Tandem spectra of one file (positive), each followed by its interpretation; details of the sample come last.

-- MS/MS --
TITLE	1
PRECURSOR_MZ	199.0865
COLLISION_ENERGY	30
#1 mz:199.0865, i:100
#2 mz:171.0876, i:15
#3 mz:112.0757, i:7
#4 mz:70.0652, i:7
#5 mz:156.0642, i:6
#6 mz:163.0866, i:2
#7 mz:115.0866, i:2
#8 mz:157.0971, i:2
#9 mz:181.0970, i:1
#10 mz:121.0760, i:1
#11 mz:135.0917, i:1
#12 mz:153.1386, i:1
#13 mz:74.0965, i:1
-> The ion is C12H11N2O+. Possibly formed in the source.

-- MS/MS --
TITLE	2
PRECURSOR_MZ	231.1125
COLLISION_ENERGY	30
#1 mz:231.1127, i:100, ann:precursor
#2 mz:213.1021, i:20, ann:C13H13N2O+ loss of H2O
#3 mz:86.0965, i:7
#4 mz:146.0811, i:7
#5 mz:216.0895, i:4, ann:C12H12N2O2+•
#6 mz:126.0913, i:4, ann:C7H12NO+ loss of C6H3NO
#7 mz:198.0787, i:4, ann:C12H10N2O+•
#8 mz:84.0809, i:3, ann:C5H10N+ loss of C8H5NO2
#9 mz:186.0913, i:2, ann:C12H12NO+ loss of CH3NO
#10 mz:188.0705, i:2, ann:C11H10NO2+ loss of C2H5N
#11 mz:214.0860, i:2, ann:C13H12NO2+ loss of NH3
#12 mz:84.0444, i:2, ann:C4H6NO+ loss of C9H9NO
#13 mz:185.1650, i:2
#14 mz:85.0285, i:2, ann:C4H5O2+ loss of C9H10N2
#15 mz:174.0916, i:1, ann:C11H12NO+ loss of C2H3NO
#16 mz:190.0863, i:1, ann:C11H12NO2+ loss of C2H3N
#17 mz:72.0808, i:1, ann:C4H10N+ loss of C9H5NO2
#18 mz:172.0756, i:1, ann:C11H10NO+ loss of C2H5NO
#19 mz:160.0757, i:1
#20 mz:213.1232, i:1
#21 mz:170.0841, i:1
#22 mz:202.0862, i:1
-> Likely formula C13H14N2O2 ([M+H]+, ion C13H15N2O2+).

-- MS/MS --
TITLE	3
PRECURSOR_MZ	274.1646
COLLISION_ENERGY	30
#1 mz:274.1647, i:100, ann:precursor
#2 mz:71.0492, i:67, ann:C4H7O+
#3 mz:85.0284, i:27, ann:C4H5O2+ loss of C9H19NO3
#4 mz:238.1800, i:8
#5 mz:60.0808, i:7, ann:C3H10N+
#6 mz:113.0596, i:7, ann:C6H9O2+ loss of C7H15NO3
#7 mz:131.0702, i:7, ann:C6H11O3+ loss of C7H13NO2
#8 mz:215.0912, i:7, ann:C10H15O5+ loss of C3H9N
#9 mz:256.1906, i:5
#10 mz:85.0648, i:4, ann:C5H9O+ loss of C8H15NO4
#11 mz:144.1017, i:3, ann:C7H14NO2+ loss of C6H10O3
#12 mz:220.1692, i:3
#13 mz:159.0277, i:2
#14 mz:160.0313, i:2
#15 mz:226.8557, i:2
#16 mz:226.1798, i:1
#17 mz:82.0651, i:1
#18 mz:81.0699, i:1
#19 mz:145.0495, i:1
#20 mz:93.0698, i:1
#21 mz:226.8398, i:1
#22 mz:105.0698, i:1
-> Likely formula C13H23NO5 ([M+H]+, ion C13H24NO5+).

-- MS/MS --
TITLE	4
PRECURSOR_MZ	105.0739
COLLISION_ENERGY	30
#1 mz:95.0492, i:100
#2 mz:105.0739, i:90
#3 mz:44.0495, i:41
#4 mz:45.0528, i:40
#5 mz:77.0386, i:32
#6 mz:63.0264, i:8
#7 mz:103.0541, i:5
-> The ion is C4H10NO2+. What was isolated is the M+1 isotope of that ion.

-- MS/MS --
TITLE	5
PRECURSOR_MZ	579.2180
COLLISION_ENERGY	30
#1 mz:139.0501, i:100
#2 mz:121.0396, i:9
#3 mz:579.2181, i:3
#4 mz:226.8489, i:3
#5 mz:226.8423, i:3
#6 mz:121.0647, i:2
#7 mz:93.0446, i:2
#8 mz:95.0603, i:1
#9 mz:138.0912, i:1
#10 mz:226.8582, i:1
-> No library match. Candidate ion formulas, none certain: C27H35N2O12+, score 0.42. By mass alone: 139.0501 C6H7N2O2+.

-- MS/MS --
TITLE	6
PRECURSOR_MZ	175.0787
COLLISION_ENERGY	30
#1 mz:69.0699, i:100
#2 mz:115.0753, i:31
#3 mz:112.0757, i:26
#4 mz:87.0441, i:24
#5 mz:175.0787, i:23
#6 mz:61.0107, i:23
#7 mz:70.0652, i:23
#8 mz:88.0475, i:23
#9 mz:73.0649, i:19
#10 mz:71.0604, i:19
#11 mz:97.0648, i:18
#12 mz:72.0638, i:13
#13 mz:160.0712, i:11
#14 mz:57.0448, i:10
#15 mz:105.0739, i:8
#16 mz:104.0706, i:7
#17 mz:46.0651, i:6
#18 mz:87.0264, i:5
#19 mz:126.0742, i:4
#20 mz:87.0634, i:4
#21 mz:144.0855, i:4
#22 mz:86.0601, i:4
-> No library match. Formula: undetermined. By mass alone: 115.0753 C6H11O2+, 112.0757 C6H10NO+, 97.0648 C6H9O+, 87.0441 C4H7O2+, 73.0649 C4H9O+, 69.0699 C5H9+.

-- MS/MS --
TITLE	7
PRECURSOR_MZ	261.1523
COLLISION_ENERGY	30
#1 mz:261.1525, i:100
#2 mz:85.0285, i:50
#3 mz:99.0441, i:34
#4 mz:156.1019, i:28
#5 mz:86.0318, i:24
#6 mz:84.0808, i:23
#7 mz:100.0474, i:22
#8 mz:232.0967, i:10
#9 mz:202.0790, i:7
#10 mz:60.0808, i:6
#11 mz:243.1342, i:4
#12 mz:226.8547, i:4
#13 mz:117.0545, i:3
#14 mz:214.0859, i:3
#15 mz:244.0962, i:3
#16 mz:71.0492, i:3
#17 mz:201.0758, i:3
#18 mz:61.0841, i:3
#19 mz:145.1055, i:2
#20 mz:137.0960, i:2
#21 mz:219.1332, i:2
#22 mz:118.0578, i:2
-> A weak lead: CAR 5:1;O, C12H21NO5, [M+H]+. What was isolated is the M+1 isotope of that ion.

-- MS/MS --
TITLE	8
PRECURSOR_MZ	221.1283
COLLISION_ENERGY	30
#1 mz:221.1280, i:100, ann:precursor
#2 mz:58.0652, i:77, ann:C3H8N+ loss of C9H9NO2
#3 mz:76.0758, i:33, ann:C3H10NO+ loss of C9H7NO
#4 mz:84.0808, i:17, ann:C5H10N+ loss of C7H7NO2
#5 mz:204.0873, i:17
#6 mz:85.0842, i:10
#7 mz:160.0756, i:6, ann:C10H10NO+ loss of C2H7NO
#8 mz:55.0543, i:3, ann:C4H7+ loss of C8H10N2O2
#9 mz:176.0705, i:3, ann:C10H10NO2+ loss of C2H7N
#10 mz:89.0420, i:3
#11 mz:148.0391, i:2
#12 mz:90.9766, i:2
#13 mz:203.0810, i:2
#14 mz:97.0108, i:2
#15 mz:193.0686, i:2
#16 mz:128.1435, i:2
#17 mz:57.0698, i:1
#18 mz:72.0807, i:1
#19 mz:146.0602, i:1
#20 mz:158.0601, i:1
#21 mz:59.0730, i:1
#22 mz:203.1176, i:1
-> Likely formula C12H16N2O2 ([M+H]+, ion C12H17N2O2+).

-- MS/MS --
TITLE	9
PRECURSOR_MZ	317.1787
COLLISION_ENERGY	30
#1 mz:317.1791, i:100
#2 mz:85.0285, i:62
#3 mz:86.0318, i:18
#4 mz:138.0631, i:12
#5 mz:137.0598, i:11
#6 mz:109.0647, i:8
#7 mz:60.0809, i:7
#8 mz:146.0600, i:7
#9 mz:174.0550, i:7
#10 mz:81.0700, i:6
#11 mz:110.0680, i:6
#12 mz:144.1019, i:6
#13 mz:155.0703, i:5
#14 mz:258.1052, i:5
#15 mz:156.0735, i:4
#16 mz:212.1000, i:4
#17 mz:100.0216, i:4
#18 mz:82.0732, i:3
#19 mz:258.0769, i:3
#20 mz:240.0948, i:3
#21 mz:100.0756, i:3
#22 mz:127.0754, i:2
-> A weak lead: CAR 8:2;O2, C15H25NO6, [M+H]+. What was isolated is the M+1 isotope of that ion.

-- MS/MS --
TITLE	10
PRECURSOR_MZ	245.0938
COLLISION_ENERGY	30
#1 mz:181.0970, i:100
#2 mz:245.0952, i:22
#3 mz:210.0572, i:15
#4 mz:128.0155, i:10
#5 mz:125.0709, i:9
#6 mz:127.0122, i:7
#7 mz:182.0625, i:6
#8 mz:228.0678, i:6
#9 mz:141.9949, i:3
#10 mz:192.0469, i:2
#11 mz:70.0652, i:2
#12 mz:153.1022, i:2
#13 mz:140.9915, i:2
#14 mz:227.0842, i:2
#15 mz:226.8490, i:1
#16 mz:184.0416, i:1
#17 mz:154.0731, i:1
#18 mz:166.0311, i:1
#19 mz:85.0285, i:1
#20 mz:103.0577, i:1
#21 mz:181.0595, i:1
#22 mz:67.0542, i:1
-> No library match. Formula: undetermined. Neutral losses: H2O + NH3 to 210.0572. By mass alone: 125.0709 C6H9N2O+.

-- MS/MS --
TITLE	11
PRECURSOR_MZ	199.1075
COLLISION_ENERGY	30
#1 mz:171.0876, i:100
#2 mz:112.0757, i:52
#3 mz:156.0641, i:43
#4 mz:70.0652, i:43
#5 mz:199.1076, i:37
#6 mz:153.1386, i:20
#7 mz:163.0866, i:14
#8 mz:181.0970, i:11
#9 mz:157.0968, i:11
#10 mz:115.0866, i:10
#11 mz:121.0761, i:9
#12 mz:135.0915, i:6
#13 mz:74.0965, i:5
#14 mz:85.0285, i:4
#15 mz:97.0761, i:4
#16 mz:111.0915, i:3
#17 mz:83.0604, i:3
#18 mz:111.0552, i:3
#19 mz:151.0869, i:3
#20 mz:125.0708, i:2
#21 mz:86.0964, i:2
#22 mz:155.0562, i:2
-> Ion formula probably C9H15N2O3+. A better scan would help confirm this.

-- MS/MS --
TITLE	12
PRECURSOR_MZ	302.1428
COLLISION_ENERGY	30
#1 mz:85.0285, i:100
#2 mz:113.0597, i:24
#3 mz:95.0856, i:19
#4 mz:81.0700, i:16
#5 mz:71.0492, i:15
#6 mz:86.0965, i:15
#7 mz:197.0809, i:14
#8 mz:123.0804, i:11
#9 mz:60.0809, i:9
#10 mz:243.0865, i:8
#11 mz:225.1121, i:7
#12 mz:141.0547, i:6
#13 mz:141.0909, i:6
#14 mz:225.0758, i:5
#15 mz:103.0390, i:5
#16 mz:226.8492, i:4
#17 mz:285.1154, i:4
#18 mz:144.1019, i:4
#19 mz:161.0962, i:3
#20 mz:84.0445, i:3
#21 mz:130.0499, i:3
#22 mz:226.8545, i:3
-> Likely formula C13H20N2O6 ([M+H]+, ion C13H21N2O6+). What was isolated is the M+1 isotope of that ion.

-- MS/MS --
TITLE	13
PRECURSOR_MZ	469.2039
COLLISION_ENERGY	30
#1 mz:293.1724, i:100, ann:C15H26NaO4+ loss of C6H8O6
#2 mz:469.2043, i:74, ann:precursor
#3 mz:226.8532, i:11
#4 mz:293.1366, i:6, ann:C14H22NaO5+ loss of C7H12O5
#5 mz:86.0965, i:4
-> Ion formula probably C21H34NaO10+.

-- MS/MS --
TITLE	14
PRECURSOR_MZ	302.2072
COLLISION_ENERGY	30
#1 mz:85.0285, i:100, ann:C4H5O2+
#2 mz:86.0965, i:25, ann:C5H12N+
#3 mz:95.0856, i:15, ann:C7H11+
#4 mz:81.0700, i:11, ann:C6H9+
#5 mz:60.0809, i:9, ann:C3H10N+
#6 mz:123.0803, i:8, ann:C8H11O+ loss of C6H17N3O3
#7 mz:113.0596, i:7, ann:C6H9O2+ loss of C8H19N3O2
#8 mz:225.1121, i:7
#9 mz:285.1156, i:6
#10 mz:226.8491, i:6
#11 mz:71.0492, i:4, ann:C4H7O+
#12 mz:161.0959, i:4, ann:C11H13O+ loss of C3H15N3O3
#13 mz:243.0862, i:4
#14 mz:103.0390, i:4, ann:C4H7O3+ loss of C10H21N3O
#15 mz:141.0544, i:4
#16 mz:141.0912, i:4
#17 mz:197.0811, i:4
#18 mz:144.1022, i:3
#19 mz:189.0909, i:3
#20 mz:207.1013, i:3
#21 mz:119.0856, i:3
#22 mz:147.0805, i:3
-> Ion formula probably C14H28N3O4+. This spectrum alone may not be enough to confirm it.

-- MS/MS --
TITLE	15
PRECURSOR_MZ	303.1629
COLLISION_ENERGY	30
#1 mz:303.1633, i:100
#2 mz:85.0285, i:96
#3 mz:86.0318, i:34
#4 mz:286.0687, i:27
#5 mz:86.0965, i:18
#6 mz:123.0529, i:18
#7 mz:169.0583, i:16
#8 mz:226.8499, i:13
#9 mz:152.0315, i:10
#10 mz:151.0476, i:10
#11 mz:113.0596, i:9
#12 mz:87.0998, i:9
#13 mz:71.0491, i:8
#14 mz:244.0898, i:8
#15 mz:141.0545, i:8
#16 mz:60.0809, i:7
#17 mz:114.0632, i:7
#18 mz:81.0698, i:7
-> A weak lead: CAR 7:2;O2, C14H23NO6, [M+H]+. What was isolated is the M+1 isotope of that ion.

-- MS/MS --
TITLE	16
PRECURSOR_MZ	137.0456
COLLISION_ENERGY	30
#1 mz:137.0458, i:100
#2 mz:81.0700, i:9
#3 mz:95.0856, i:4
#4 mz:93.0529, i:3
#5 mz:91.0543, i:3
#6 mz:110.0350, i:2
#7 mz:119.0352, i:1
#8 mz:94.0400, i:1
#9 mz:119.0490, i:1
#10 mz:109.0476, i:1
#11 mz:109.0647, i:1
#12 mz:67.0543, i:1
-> The ion is C5H5N4O+.

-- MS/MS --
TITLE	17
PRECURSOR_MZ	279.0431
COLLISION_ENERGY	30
#1 mz:199.0865, i:100, ann:C12H11N2O+ loss of SO3
#2 mz:279.0434, i:38, ann:precursor
#3 mz:219.0569, i:3
#4 mz:149.0232, i:2
#5 mz:226.8565, i:1
-> Likely formula C12H10N2O4S ([M+H]+, ion C12H11N2O4S+).
Chance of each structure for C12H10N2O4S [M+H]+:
  48% (1-methyl-9H-pyrido[3,4-b]indol-7-yl) hydrogen sulfate, Cc1nccc2c1[nH]c1cc(OS(=O)(=O)O)ccc12
  5% Cc1[nH]ccc2c1[nH]c1cc(=O)c(S(=O)(=O)O)cc12
  47% not listed

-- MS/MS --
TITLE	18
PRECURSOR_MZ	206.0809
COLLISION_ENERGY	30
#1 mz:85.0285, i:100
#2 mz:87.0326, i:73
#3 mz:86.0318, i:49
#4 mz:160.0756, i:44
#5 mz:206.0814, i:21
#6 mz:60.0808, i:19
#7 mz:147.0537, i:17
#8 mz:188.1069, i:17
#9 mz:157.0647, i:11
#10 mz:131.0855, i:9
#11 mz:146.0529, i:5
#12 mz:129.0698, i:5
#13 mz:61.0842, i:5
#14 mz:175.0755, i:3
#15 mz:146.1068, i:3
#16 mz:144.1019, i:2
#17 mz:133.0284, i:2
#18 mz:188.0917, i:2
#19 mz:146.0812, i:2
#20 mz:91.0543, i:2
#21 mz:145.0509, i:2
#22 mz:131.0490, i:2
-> Ion formula probably C11H12NO3+.

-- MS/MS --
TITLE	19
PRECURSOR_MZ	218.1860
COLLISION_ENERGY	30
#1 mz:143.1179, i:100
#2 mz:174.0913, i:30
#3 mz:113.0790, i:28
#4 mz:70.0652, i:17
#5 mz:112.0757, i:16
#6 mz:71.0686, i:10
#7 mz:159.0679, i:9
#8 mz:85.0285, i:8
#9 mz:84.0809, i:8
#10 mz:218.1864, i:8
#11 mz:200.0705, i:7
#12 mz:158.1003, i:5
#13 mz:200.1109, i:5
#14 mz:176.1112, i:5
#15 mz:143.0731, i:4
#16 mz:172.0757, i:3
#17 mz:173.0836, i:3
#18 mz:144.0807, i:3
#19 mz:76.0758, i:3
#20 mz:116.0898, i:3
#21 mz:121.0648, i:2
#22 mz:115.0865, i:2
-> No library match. Candidate ion formulas, none certain: C10H24N3O2+, score 0.10. By mass alone: 143.1179 C7H15N2O+, 84.0809 C5H10N+, 70.0652 C4H8N+.

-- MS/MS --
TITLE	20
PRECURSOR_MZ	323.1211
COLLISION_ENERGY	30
#1 mz:323.1213, i:100, ann:precursor
#2 mz:306.0947, i:8, ann:C13H17NNaO6+ loss of NH3
#3 mz:195.0626, i:5, ann:C8H12NaO4+ loss of C5H8N2O2
#4 mz:294.8943, i:4
#5 mz:123.0528, i:4, ann:C4H8N2NaO+
#6 mz:226.8537, i:4
#7 mz:278.1000, i:3, ann:C12H17NNaO5+ loss of CH3NO
#8 mz:120.0806, i:3, ann:C8H10N+
#9 mz:169.0583, i:3, ann:C5H10N2NaO3+ loss of C8H10O3
#10 mz:152.0318, i:3, ann:C5H7NNaO3+ loss of C8H13NO3
#11 mz:151.0478, i:3, ann:C5H8N2NaO2+ loss of C8H12O4
#12 mz:226.8491, i:2
#13 mz:226.8450, i:2
#14 mz:176.0682, i:2, ann:C8H11NNaO2+ loss of C5H9NO4
#15 mz:251.8885, i:2
#16 mz:226.8422, i:2
#17 mz:130.1224, i:1, ann:C7H16NO+ loss of C6H4NNaO5
#18 mz:243.0889, i:1
#19 mz:166.0861, i:1, ann:C9H12NO2+ loss of C4H8NNaO4
#20 mz:226.8562, i:1
#21 mz:105.0334, i:1, ann:C7H5O+
#22 mz:226.8402, i:1
-> Likely formula C13H20N2O6 ([M+Na]+, ion C13H20N2NaO6+). Class: Carboxylic acids and derivatives.

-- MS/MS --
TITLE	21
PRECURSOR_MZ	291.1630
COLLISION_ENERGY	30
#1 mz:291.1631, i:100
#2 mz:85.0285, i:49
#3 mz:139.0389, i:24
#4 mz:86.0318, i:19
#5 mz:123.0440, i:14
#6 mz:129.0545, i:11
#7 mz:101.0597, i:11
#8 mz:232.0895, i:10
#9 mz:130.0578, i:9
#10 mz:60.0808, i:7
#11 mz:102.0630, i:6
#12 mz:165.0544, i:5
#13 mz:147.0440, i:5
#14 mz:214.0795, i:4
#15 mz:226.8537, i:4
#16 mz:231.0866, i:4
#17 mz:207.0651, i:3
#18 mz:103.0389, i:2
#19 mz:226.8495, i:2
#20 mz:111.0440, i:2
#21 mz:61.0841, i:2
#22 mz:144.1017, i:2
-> A weak lead: CAR 6:1;O2, C13H23NO6, [M+H]+. What was isolated is the M+1 isotope of that ion.

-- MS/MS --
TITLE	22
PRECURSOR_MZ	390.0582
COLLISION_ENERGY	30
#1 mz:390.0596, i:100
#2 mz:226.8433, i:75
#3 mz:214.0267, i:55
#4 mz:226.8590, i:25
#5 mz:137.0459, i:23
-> The ion is C16H17KNO8+. Another ion of the same compound would help confirm this.
